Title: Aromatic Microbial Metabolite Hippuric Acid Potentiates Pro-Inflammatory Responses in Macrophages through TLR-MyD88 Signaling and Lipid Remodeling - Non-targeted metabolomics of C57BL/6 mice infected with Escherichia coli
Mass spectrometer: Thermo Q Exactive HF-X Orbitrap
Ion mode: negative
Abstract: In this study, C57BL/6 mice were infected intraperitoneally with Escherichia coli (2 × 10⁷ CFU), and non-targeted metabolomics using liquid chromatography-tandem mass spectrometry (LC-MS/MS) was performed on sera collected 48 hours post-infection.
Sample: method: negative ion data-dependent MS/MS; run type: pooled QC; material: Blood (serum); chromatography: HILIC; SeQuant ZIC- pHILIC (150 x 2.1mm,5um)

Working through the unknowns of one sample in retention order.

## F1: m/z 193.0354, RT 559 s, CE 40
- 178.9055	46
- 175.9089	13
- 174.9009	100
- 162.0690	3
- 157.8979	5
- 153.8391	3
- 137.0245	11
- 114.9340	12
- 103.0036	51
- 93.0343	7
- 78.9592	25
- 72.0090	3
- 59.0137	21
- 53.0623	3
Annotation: Best ion formula, uncertain: C6H9O7-. The spectrum may be mixed.

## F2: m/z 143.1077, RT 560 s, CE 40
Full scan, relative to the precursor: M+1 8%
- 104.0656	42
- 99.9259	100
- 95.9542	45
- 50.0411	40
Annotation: Ion formula C8H15O2-; adduct and structure open. Some main peaks are unassigned, so the spectrum may be mixed.

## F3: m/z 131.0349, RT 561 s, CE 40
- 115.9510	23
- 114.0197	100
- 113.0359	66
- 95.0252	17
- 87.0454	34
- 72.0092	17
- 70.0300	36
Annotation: Ion formula C5H7O4-; adduct and structure open. Some main peaks are unassigned, so the spectrum may be mixed. The spectrum may be mixed.

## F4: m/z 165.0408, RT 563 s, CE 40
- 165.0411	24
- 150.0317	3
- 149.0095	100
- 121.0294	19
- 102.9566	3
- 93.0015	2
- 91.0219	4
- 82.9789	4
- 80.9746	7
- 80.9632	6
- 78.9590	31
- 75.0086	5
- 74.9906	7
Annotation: Best ion formula, uncertain: C5H9O6-. This ion alone may not settle the call. Confidence 0.58. The spectrum may be mixed.
Assigned peaks: 75.0086 = C2H3O3- | 149.0095 = C4H5O6- | 165.0411 = C5H9O6- precursor

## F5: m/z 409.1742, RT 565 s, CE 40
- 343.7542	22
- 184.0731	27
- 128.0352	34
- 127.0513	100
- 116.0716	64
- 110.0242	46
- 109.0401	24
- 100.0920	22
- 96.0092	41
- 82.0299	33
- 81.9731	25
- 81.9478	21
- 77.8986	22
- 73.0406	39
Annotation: No confident formula. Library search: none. The spectrum may be mixed.

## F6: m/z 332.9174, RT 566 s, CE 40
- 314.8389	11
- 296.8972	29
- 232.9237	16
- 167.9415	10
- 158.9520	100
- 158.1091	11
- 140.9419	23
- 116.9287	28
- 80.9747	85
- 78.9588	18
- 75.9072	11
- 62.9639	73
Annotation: Reads as inorganic or metal-containing ion. Confidence 0.65.

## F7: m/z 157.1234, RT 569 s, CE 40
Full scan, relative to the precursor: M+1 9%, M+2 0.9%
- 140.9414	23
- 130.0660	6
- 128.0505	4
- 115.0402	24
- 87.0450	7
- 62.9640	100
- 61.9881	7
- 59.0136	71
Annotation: Ion C9H17O2-, likely [M-H]- of C9H18O2; structure open. Some main peaks are unassigned, so the spectrum may be mixed.

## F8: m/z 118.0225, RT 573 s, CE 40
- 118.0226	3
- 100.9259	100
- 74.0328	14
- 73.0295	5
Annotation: Reads as inorganic or metal-containing ion. Confidence 0.80. The spectrum may be mixed.

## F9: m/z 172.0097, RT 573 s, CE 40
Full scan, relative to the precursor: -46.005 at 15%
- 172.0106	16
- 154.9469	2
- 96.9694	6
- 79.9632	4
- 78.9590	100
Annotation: Ion formula C3H8O6P-; adduct and structure open. The selected precursor is its M+1 isotope peak. Confidence 0.97.

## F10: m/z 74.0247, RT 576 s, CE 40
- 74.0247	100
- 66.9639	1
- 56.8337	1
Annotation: Ion formula C2H4NO2-; adduct and structure open. May be an in-source fragment.

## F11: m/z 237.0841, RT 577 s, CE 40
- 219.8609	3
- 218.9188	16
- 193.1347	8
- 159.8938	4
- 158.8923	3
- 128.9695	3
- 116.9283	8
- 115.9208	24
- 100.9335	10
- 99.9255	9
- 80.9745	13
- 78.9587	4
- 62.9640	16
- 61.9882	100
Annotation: Candidate ion formulas, none certain: C6H13N4O6- (18% of fragment height). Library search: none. The spectrum may be mixed.

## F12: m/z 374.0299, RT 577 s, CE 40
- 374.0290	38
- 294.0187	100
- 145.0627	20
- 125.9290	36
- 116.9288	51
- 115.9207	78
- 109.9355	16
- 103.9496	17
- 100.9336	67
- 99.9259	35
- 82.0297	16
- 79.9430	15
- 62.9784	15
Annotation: Reads as inorganic or metal-containing ion. Confidence 0.65.

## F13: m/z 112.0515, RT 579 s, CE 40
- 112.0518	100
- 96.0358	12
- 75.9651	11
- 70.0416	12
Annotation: Best ion formula, uncertain: C4H6N3O-.

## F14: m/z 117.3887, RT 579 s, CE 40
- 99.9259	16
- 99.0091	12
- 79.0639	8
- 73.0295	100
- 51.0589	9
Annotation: No confident formula. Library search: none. The spectrum may be mixed.

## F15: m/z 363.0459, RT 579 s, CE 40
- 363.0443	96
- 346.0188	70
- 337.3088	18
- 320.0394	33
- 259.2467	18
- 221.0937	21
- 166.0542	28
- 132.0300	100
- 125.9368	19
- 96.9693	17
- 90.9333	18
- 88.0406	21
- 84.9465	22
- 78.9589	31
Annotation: Mass differences fit NH3 to 346.0188, HNCO to 320.0394. No confident formula. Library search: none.

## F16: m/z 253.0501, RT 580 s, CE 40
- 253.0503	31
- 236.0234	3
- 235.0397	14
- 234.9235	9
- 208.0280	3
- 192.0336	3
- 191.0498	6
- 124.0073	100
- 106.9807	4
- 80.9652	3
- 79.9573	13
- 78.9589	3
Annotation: Likely Glutaurine, NC(CCC(=O)NCCS(=O)(=O)O)C(=O)O (C7H14N2O6S, [M-H]-). Class: Carboxylic acids and derivatives. Confidence 0.81.
Chance of each structure for C7H14N2O6S [M-H]-: Glutaurine, NC(CCC(=O)NCCS(=O)(=O)O)C(=O)O 81% | something else 19%
Assigned peaks: 106.9807 = C2H3O3S- | 124.0073 = C2H6NO3S- taurine | 191.0498 = C6H11N2O3S- | 235.0397 = C7H11N2O5S- | 253.0503 = C7H13N2O6S- precursor

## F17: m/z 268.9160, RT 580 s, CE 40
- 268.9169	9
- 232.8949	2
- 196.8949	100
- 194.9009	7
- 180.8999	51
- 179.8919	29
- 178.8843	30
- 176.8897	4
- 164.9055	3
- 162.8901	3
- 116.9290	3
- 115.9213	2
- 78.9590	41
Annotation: Reads as inorganic or metal-containing ion. Confidence 0.80.

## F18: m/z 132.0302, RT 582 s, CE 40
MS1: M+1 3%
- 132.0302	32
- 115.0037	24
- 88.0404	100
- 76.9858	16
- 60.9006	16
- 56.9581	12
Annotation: [M-H]- of C4H7NO4; a weak lead is Aspartic acid, NC(CC(=O)O)C(=O)O or something close to it. Class: Carboxylic acids and derivatives. Confidence 0.53.
Chance of each structure for C4H7NO4 [M-H]-: Aspartic acid, NC(CC(=O)O)C(=O)O 48% | something else 52%
Assigned peaks: 88.0404 = C3H6NO2- | 115.0037 = C4H3O4- | 132.0302 = C4H6NO4- precursor

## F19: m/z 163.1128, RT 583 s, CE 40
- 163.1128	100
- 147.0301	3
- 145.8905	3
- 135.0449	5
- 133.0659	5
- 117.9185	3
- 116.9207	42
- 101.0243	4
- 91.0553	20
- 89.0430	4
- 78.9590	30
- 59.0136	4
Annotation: Best ion formula, uncertain: C11H15O-. This scan alone may not settle the call. The spectrum may be mixed.

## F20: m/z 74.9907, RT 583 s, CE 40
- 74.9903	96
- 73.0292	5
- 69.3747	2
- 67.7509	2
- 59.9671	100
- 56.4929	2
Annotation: Ion C2H3OS-, likely [M-H]- of C2H4OS; structure open. Confidence 0.88. The spectrum may be mixed.
Chance of each structure for C2H4OS [M-H]-: Thioacetic acid, CC(=O)S 43% | something else 57%

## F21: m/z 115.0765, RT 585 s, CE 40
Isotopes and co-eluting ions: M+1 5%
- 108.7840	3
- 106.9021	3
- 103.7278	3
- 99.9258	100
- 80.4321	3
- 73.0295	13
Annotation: Ion formula C6H11O2-; adduct and structure open. Some main peaks are unassigned, so the spectrum may be mixed.

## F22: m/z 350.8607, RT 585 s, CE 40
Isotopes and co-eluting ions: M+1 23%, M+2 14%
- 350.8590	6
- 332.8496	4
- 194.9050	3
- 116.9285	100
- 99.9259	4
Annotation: Reads as inorganic or metal-containing ion. Confidence 0.80.

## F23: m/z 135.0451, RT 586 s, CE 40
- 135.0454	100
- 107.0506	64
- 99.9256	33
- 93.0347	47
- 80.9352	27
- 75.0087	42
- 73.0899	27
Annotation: Tentatively Phenylacetic acid, O=C(O)Cc1ccccc1 (C8H8O2, [M-H]-). The spectrum may be mixed.

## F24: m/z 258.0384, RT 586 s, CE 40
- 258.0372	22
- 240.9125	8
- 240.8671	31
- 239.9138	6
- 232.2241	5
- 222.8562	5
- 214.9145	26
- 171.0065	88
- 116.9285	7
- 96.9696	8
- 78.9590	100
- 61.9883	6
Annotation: Tentatively glycero-3-phosphoserine, NC(COP(=O)(O)OCC(O)CO)C(=O)O (C6H14NO8P, [M-H]-). Class: Glycerophospholipids. Confidence 0.61.
Chance of each structure for C6H14NO8P [M-H]-: glycero-3-phosphoserine, NC(COP(=O)(O)OCC(O)CO)C(=O)O 61% | NC(COP(=O)(O)OC(CO)CO)C(=O)O 5% | something else 34%
Assigned peaks: 78.9590 = O3P- | 96.9696 = H2O4P- | 171.0065 = C3H8O6P- | 258.0372 = C6H13NO8P- precursor

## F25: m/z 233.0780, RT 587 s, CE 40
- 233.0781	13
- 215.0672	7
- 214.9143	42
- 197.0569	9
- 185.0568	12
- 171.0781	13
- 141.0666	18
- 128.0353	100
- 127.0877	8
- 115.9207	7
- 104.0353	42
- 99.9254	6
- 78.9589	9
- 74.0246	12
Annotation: Best ion formula, uncertain: C8H13N2O6-. This spectrum alone may not be enough to confirm it. Confidence 0.84.
Assigned peaks: 74.0246 = C2H4NO2- | 104.0353 = C3H6NO3- | 127.0877 = C6H11N2O- | 128.0353 = C5H6NO3- | 141.0666 = C6H9N2O2- | 171.0781 = C7H11N2O3- | 185.0568 = C7H9N2O4- | 197.0569 = C8H9N2O4- | 215.0672 = C8H11N2O5- | 233.0781 = C8H13N2O6- precursor

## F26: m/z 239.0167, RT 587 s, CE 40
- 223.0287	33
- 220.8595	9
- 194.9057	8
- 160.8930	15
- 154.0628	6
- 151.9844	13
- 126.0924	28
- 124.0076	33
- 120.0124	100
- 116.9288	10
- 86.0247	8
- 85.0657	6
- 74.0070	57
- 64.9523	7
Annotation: Likely Cystine, NC(CSSCC(N)C(=O)O)C(=O)O (C6H12N2O4S2, [M-H]-). Class: Carboxylic acids and derivatives. Confidence 0.87. The spectrum may be mixed.
Chance of each structure for C6H12N2O4S2 [M-H]-: Cystine, NC(CSSCC(N)C(=O)O)C(=O)O 87% | something else 13%
Assigned peaks: 64.9523 = HS2- | 74.0070 = C2H4NS- | 85.0657 = C5H9O- | 86.0247 = C3H4NO2- | 120.0124 = C3H6NO2S- | 124.0076 = C2H6NO3S- | 151.9844 = C3H6NO2S2-

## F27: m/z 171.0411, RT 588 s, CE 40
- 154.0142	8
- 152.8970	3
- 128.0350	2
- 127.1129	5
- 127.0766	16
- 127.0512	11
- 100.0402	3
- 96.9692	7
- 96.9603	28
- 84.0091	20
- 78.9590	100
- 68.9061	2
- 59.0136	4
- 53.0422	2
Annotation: Best ion formula, uncertain: C6H7N2O4-. This spectrum alone may not be enough to confirm it. The spectrum may be mixed.

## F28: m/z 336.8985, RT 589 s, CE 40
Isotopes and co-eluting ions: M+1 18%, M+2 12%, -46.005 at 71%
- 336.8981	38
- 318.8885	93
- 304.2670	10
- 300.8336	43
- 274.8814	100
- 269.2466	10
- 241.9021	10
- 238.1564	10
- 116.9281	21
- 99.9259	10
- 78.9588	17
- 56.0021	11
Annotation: Reads as inorganic or metal-containing ion. Confidence 0.80.

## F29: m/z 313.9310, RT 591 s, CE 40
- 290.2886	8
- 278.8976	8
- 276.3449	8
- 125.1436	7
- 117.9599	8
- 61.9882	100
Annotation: Candidate ion formulas, none certain: C7H6BrFNO7- (42% of fragment height). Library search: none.
